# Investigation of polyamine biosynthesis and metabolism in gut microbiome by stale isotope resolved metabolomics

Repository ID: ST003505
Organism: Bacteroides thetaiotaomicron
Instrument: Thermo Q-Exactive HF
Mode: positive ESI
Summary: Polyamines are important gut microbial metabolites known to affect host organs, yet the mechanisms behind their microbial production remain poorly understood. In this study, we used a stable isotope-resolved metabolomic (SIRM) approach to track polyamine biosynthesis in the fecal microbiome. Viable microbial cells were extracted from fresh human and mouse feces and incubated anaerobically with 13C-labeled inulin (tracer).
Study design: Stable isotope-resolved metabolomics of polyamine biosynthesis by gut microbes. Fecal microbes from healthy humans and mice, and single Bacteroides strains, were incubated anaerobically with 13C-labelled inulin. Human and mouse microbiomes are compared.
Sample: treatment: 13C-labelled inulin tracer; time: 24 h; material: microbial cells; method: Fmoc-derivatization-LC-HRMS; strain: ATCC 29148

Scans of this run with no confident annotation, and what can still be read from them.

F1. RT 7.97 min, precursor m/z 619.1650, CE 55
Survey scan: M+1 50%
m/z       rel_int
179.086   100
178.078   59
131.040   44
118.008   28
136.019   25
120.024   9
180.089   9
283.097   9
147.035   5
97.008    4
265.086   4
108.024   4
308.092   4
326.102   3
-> No confident formula. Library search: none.

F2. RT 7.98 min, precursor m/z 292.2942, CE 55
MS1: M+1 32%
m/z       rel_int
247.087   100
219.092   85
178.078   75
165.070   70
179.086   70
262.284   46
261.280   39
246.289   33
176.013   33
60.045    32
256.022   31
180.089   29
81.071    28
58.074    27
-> Neutral losses: CH2O to 262.284, CH2O2 to 246.289. Fragments with one fitting formula: 81.071 C6H9+. No confident formula. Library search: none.

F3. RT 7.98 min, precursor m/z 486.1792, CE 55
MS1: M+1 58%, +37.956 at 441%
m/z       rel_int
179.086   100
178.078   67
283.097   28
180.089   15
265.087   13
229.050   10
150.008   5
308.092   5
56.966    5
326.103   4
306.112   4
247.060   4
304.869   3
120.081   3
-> C26H29KN3O4+; most likely C26H29N3O4 as [M+K]+. No structure assigned. Class: Fluorenes. Another ion of the same compound would help confirm this.
Annotated peaks: 150.008: C4H5KN3O+; 178.078: C14H10+•; 179.086: C14H11+; 229.050: C13H9O4+; 265.087: C17H13O3+; 283.097: C17H15O4+; 306.112: C14H21KNO4+

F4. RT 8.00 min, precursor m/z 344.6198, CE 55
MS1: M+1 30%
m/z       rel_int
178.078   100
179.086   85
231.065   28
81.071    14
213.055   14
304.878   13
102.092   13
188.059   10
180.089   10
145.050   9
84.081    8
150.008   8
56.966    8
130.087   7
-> Fragments with one fitting formula: 130.087 C6H12NO2+, 102.092 C5H12NO+, 84.081 C5H10N+, 81.071 C6H9+. No confident formula. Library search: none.

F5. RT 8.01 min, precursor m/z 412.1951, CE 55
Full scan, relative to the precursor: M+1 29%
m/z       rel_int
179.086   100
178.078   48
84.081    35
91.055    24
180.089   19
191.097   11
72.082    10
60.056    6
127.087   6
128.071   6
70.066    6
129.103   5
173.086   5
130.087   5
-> C23H27N2O5+; most likely C23H26N2O5 as [M+H]+. No structure assigned. What was isolated is the M+1 isotope of that ion.

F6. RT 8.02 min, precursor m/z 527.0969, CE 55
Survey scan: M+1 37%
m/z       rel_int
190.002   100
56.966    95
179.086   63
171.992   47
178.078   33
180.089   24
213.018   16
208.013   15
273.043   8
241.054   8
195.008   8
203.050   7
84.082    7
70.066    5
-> Fragments with one fitting formula: 84.082 C5H10N+, 70.066 C4H8N+. No confident formula. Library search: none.

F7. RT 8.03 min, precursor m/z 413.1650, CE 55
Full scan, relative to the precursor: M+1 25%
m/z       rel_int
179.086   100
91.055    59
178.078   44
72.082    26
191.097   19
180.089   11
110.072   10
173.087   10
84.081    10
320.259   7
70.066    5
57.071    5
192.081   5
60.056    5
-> Fragments with one fitting formula: 110.072 C5H8N3+, 91.055 C7H7+, 84.081 C5H10N+, 72.082 C4H10N+, 70.066 C4H8N+. Ranked ion formulas (unconfirmed): C21H25N4O3S+ (score 0.09, explains 79%). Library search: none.

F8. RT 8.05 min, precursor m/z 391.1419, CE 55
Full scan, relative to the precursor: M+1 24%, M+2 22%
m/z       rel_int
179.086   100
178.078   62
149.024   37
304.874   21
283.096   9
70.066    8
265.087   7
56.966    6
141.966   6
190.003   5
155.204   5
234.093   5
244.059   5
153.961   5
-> C21H24KN2O3+; most likely C21H24N2O3 as [M+K]+. No structure assigned. Class: Fluorenes. Another ion of the same compound would help confirm this.
Annotated peaks: 70.066: C4H8N+; 149.024: C8H5O3+; 178.078: C14H10+•; 179.086: C14H11+; 234.093: C16H12NO+; 265.087: C17H13O3+

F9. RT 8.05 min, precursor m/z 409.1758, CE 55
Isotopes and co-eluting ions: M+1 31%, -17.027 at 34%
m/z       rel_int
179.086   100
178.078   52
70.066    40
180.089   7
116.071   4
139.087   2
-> Tentatively CC(NC(=O)OCC1c2ccccc2-c2ccccc21)C(=O)N1CCCC1C(=O)O or a related isomer (C23H24N2O5, [M+H]+). Class: Fluorenes.
Chance of each structure for C23H24N2O5 [M+H]+: 0.40 CC(NC(=O)OCC1c2ccccc2-c2ccccc21)C(=O)N1CCCC1C(=O)O; 0.60 other
Annotated peaks: 70.066: C4H8N+; 116.071: C5H10NO2+; 178.078: C14H10+•; 179.086: C14H11+

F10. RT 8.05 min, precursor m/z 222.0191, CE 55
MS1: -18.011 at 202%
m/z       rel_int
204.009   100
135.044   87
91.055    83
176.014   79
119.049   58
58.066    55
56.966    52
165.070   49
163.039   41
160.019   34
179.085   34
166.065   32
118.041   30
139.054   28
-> Neutral losses: H2O to 204.009, CH2O2 to 176.014. No confident formula. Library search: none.

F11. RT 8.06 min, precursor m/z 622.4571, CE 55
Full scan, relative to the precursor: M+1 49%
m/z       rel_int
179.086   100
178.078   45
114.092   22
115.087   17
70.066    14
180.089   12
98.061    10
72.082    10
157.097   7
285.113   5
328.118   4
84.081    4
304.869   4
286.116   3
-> Fragments with one fitting formula: 157.097 C7H13N2O2+, 115.087 C5H11N2O+, 114.092 C6H12NO+, 98.061 C5H8NO+, 72.082 C4H10N+, 70.066 C4H8N+. No confident formula. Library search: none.

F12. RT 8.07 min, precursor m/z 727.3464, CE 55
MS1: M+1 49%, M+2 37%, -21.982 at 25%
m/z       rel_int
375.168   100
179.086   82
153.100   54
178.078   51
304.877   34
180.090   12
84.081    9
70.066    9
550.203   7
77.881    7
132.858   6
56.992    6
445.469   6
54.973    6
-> Ion formula probably C42H48N4NaO6+.
Annotated peaks: 70.066: C4H8N+; 84.081: C5H10N+; 153.100: C6H14N2NaO+; 178.078: C14H10+•; 179.086: C14H11+; 375.168: C18H23N4O5+; 550.203: C35H29NNaO4+

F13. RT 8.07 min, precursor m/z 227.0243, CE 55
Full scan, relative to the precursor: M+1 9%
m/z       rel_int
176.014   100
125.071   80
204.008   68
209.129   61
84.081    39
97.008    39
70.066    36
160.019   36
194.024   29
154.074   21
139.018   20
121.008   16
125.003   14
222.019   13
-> No confident formula. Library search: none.

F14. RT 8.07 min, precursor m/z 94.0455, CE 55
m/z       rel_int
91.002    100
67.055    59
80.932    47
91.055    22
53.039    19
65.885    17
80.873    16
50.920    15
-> No confident formula. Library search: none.

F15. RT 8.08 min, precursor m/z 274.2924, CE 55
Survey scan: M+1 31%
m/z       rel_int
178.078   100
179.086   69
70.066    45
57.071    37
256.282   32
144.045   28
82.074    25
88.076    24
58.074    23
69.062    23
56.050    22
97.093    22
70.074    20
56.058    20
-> Neutral losses: H2O to 256.282. Fragments with one fitting formula: 70.066 C4H8N+. No confident formula. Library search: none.

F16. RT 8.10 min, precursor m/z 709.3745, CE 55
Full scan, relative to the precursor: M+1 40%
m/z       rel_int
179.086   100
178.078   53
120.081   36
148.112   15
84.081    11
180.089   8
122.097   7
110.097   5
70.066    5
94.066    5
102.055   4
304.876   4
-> Fragments with one fitting formula: 148.112 C10H14N+, 122.097 C8H12N+, 120.081 C8H10N+, 110.097 C7H12N+, 84.081 C5H10N+, 70.066 C4H8N+. No confident formula. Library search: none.

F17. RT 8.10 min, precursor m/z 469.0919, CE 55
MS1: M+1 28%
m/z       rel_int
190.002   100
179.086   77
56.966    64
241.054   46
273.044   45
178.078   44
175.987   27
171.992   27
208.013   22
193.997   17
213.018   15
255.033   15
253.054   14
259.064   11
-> Reads as calcium adduct ion (CaC15H27NO11S+).

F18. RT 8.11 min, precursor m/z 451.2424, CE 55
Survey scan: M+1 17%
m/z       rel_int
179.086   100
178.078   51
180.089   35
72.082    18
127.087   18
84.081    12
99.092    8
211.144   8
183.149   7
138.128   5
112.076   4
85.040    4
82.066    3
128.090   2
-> Fragments with one fitting formula: 127.087 C6H11N2O+, 99.092 C5H11N2+, 84.081 C5H10N+, 72.082 C4H10N+. Ranked ion formulas (unconfirmed): C17H36N6O6P+ (score 0.14, explains 89%). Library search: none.

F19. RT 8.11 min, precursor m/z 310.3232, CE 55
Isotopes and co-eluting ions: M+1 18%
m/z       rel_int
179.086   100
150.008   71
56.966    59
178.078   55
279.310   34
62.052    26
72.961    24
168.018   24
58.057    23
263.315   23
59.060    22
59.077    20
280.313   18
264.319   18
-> Neutral losses: CH2O to 280.313, CH2O2 to 264.319. Fragments with one fitting formula: 59.060 C2H7N2+. No confident formula. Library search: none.

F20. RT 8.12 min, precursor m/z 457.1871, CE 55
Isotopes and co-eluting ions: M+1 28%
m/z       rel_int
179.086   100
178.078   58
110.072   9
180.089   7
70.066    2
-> Ion formula probably C26H25N4O4+.
Chance of each structure for C26H26N4O5 [M+H-H2O]+: 0.30 O=C(NC(Cc1cnc[nH]1)C(=O)N1CCCC1C(=O)O)OCC1c2ccccc2-c2ccccc21; 0.70 other
Annotated peaks: 110.072: C5H8N3+; 178.078: C14H10+•; 179.086: C14H11+

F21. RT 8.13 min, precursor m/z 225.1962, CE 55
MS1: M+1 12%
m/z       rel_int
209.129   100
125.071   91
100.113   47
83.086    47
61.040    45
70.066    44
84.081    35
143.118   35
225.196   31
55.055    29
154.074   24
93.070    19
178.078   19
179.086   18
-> The ion is C13H25N2O+.
Annotated peaks: 55.055: C4H7+; 70.066: C4H8N+; 83.086: C6H11+; 84.081: C5H10N+; 93.070: C7H9+; 100.113: C6H14N+; 125.071: C6H9N2O+; 143.118: C7H15N2O+; 225.196: precursor

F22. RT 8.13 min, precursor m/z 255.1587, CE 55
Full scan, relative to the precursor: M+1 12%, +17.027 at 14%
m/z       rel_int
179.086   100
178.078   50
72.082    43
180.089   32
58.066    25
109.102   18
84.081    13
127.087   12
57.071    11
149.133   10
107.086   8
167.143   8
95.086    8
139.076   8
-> Neutral losses: C6H10O4 to 109.102. Fragments with one fitting formula: 167.143 C11H19O+, 149.133 C11H17+, 109.102 C8H13+, 107.086 C8H11+, 95.086 C7H11+, 84.081 C5H10N+, 72.082 C4H10N+. No confident formula. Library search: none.

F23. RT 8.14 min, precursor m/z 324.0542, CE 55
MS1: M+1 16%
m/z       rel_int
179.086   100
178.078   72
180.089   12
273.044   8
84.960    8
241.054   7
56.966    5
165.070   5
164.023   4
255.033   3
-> Reads as calcium adduct ion (CaC16H14NO4+).

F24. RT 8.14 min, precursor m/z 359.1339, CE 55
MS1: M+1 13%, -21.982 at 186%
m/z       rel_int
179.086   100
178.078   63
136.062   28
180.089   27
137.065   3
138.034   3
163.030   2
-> C20H16N5O2+; most likely C20H15N5O2 as [M+H]+. No structure assigned. What was isolated is the M+1 isotope of that ion.

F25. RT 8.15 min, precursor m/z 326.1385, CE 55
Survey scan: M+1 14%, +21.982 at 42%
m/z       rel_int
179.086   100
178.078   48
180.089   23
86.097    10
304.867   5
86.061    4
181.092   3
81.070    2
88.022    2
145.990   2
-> Ion formula probably C19H20NO4+. Class: Fluorenes.
Annotated peaks: 86.061: C4H8NO+; 86.097: C5H12N+; 178.078: C14H10+•; 179.086: C14H11+

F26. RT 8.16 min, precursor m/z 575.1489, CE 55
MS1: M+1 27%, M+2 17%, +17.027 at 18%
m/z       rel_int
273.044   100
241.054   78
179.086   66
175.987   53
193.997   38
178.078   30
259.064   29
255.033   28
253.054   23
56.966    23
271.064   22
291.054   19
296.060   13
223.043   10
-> Ranked ion formulas (unconfirmed): C30H27N2O8S+ (score 0.16, explains 89%). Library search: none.

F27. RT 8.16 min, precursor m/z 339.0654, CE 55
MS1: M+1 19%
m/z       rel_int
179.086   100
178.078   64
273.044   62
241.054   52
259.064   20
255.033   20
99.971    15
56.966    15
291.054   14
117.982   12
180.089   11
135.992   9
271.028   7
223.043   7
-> Reads as calcium adduct ion (CaC16H15N2O4+).

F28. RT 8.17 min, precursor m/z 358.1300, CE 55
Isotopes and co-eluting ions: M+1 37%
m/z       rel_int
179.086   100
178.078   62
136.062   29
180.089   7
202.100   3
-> [M+H]+ of C20H15N5O2; best candidate, uncertain: 9H-fluoren-9-ylmethyl N-(7H-purin-6-yl)carbamate, O=C(Nc1ncnc2nc[nH]c12)OCC1c2ccccc2-c2ccccc21.
Chance of each structure for C20H15N5O2 [M+H]+: 0.52 9H-fluoren-9-ylmethyl N-(7H-purin-6-yl)carbamate, O=C(Nc1ncnc2nc[nH]c12)OCC1c2ccccc2-c2ccccc21; 0.48 other
Annotated peaks: 136.062: C5H6N5+; 178.078: C14H10+•; 179.086: C14H11+

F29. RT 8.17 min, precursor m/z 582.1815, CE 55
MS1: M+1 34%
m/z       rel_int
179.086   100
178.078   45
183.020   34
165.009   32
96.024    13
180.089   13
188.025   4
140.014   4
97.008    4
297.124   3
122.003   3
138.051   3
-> No confident formula. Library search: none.
